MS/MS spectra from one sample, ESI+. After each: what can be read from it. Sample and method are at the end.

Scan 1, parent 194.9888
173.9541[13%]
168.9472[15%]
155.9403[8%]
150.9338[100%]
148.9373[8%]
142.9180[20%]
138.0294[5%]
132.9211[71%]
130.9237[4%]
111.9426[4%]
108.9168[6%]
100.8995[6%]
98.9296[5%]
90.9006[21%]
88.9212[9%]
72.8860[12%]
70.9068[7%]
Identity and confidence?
Reads as inorganic or metal-containing ion. RT = 0.0 min

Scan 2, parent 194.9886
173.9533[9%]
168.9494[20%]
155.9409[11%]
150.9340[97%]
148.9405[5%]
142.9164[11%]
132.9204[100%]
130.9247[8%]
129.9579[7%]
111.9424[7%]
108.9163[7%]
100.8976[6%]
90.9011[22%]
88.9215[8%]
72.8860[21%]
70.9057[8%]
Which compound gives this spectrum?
Reads as inorganic or metal-containing ion. RT = 0.1 min

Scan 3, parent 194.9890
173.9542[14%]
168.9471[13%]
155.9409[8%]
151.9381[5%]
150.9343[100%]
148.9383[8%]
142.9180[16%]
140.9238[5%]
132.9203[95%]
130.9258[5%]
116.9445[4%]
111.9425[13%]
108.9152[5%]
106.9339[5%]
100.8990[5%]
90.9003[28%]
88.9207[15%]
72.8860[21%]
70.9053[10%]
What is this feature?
Reads as inorganic or metal-containing ion. RT = 0.1 min

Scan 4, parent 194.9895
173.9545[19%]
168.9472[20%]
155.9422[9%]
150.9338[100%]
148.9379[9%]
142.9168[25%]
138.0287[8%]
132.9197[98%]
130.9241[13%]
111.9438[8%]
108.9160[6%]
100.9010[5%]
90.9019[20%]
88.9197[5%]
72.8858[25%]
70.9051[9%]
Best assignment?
Reads as inorganic or metal-containing ion. RT = 0.1 min

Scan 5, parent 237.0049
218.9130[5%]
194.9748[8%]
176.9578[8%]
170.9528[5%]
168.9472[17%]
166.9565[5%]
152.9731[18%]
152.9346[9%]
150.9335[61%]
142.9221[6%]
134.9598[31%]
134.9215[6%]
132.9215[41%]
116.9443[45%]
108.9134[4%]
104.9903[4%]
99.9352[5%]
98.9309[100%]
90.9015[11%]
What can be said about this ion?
Reads as inorganic or metal-containing ion. RT = 0.2 min

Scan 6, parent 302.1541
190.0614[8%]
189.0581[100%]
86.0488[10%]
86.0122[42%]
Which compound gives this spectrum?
Tentative formulas, best first: C13H24N3O3S+ (79% of fragment height). RT = 0.4 min

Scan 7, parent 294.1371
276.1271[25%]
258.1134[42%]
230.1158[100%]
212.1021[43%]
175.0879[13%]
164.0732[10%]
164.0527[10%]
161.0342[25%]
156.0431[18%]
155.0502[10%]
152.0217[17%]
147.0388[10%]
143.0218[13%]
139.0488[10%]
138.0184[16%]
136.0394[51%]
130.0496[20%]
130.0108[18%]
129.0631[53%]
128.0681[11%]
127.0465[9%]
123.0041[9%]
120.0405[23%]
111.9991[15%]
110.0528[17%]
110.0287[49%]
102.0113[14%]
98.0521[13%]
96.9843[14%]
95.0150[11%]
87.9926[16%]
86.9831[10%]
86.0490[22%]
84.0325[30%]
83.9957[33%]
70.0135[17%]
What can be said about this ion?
Neutral losses: H2O to 276.1271, 2 H2O to 258.1134. By mass alone: 130.0496 C5H8NO3+. RT = 0.4 min

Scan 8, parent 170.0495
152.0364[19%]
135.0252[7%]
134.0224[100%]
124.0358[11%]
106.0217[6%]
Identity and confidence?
Likely calcium adduct ion: CaC6H12NO2+. RT = 0.5 min

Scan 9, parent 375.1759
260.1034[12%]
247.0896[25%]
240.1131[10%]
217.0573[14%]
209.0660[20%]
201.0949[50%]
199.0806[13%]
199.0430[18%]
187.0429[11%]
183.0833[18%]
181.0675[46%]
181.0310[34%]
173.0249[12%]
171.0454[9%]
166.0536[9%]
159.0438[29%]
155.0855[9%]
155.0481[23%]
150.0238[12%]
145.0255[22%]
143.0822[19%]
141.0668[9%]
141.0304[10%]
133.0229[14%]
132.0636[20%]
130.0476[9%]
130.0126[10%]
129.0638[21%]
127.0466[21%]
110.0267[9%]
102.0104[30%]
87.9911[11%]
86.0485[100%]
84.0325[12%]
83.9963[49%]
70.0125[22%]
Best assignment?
By mass alone: 155.0855 C12H11+. RT = 0.8 min

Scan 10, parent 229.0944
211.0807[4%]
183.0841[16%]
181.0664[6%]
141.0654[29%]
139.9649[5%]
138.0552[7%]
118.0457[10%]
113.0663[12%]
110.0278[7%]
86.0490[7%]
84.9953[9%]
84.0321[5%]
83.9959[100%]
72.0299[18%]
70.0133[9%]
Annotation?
Tentative formulas, best first: C8H13N4O4+ (36% of fragment height). RT = 0.8 min

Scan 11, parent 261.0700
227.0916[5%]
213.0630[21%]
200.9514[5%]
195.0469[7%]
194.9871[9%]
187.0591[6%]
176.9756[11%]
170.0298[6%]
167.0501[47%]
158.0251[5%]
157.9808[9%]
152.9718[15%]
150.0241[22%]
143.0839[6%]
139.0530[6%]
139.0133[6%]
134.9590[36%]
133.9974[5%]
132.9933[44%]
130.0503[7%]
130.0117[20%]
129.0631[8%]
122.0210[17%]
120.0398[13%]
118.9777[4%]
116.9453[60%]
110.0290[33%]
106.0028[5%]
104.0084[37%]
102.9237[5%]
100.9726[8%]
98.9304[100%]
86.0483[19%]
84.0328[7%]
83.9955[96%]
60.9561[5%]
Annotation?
By mass alone: 139.0133 C5H3N2O3+, 130.0503 C5H8NO3+. RT = 0.9 min

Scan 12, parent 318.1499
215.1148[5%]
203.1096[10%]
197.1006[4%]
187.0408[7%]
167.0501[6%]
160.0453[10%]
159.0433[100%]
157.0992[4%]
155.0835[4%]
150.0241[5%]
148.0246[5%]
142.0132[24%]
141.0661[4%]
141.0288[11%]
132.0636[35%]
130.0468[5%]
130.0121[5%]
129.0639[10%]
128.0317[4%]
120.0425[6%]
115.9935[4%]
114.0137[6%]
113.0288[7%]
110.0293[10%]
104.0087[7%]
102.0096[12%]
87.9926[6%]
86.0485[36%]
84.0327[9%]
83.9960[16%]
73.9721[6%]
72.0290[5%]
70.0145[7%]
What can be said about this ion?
By mass alone: 142.0132 C5H4NO4+, 141.0288 C5H5N2O3+. RT = 1.0 min

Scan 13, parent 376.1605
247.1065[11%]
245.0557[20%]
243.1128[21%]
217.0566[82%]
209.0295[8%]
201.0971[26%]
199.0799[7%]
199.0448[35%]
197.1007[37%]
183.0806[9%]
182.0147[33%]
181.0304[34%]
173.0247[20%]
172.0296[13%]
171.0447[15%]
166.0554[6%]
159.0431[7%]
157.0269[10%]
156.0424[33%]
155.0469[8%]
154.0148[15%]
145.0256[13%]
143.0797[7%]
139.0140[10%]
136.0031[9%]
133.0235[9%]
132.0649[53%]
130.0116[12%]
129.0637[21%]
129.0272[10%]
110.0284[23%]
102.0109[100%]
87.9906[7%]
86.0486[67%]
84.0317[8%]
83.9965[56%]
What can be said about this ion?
By mass alone: 132.0649 C5H10NO3+. RT = 1.0 min

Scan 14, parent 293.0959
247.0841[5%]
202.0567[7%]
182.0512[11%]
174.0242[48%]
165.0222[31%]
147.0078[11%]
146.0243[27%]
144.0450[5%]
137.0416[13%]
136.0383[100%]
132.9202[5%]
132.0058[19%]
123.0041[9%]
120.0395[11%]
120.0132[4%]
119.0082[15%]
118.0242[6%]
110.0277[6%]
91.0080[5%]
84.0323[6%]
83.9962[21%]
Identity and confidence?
No annotation. RT = 1.1 min

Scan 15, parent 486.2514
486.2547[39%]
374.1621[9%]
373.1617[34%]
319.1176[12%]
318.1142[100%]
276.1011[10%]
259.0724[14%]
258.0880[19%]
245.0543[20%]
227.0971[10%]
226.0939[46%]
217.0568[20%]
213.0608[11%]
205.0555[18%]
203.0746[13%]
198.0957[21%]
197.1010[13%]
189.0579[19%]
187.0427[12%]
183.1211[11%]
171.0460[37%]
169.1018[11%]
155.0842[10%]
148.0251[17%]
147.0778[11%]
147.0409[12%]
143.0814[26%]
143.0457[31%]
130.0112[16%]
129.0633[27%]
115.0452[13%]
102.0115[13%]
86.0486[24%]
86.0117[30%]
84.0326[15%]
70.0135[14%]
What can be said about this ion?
By mass alone: 169.1018 C13H13+. RT = 1.2 min

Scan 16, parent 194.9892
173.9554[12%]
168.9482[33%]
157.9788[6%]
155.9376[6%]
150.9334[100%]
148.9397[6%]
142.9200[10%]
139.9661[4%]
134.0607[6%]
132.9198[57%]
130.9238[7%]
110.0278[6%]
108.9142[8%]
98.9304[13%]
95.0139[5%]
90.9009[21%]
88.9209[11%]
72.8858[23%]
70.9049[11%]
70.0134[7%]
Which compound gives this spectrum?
Reads as inorganic or metal-containing ion. RT = 1.4 min

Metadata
Organism: Pseudomonas fluorescens
MS platform: impact HD
Run details: strain: DSM 106121; setting: growth temperature 30 C; medium: DSMZ medium 1; extract: water
Study: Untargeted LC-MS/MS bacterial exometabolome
